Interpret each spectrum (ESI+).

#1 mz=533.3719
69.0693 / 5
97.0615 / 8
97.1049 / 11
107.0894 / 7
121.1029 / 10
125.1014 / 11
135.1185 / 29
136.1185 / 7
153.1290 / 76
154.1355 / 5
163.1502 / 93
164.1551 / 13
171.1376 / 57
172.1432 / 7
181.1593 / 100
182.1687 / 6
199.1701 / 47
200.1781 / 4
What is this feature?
[M+H]+ of C28H52O9; a weak lead is CCCCCCCCCC(CC(=O)OC(CCCCCCC)CC(=O)O)OC1OC(C)C(O)C(O)C1O or something close to it. Retention 5.8 min.
Assigned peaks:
  199.1701 C12H23O2+
  181.1593 C12H21O+
  171.1376 C10H19O2+
  153.1290 C10H17O+
  135.1185 C10H15+
  121.1029 C9H13+
  69.0693 C5H9+
Chance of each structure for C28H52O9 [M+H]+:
  CCCCCCCCCC(CC(=O)OC(CCCCCCC)CC(=O)O)OC1OC(C)C(O)C(O)C1O 0.26
  CCCCCCCCCC(CC(=O)O)OC(=O)CC(CCCCCCC)OC1OC(C)C(O)C(O)C1O 0.18
  not listed 0.56

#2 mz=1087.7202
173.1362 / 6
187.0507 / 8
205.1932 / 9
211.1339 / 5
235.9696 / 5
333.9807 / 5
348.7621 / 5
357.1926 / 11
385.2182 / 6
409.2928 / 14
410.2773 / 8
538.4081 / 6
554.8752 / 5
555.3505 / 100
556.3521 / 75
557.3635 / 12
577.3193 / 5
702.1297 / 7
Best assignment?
Composition C56H104NaO18+; not identified further. This ion alone may not settle the call. Some main peaks are unassigned, so the spectrum may be mixed. Retention 5.8 min.

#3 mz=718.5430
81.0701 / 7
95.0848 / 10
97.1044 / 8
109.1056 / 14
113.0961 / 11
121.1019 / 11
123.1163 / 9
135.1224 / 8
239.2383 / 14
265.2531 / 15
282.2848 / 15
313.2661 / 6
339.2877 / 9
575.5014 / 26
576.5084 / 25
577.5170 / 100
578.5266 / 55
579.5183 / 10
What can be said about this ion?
Likely the lipid PE 34:1 (C39H76NO8P, [M+H]+). Retention 6.2 min.
Assigned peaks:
  578.5266 C33H73NO4P+
  577.5170 C37H69O4+
  576.5084 C33H71NO4P+
  339.2877 C21H39O3+
  265.2531 C18H33O+
  239.2383 C16H31O+
  123.1163 C9H15+
  121.1019 C9H13+
  113.0961 C7H13O+
  95.0848 C7H11+
  81.0701 C6H9+

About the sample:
Source: Pseudomonas aeruginosa
MS platform: microTOF LC
Preparation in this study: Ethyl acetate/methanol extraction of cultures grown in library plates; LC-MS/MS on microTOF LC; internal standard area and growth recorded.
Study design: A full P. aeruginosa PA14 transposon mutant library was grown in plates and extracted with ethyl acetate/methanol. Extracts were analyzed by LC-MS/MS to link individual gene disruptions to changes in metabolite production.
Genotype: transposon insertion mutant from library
Strain: PA14
Extract: ethyl acetate/methanol
Data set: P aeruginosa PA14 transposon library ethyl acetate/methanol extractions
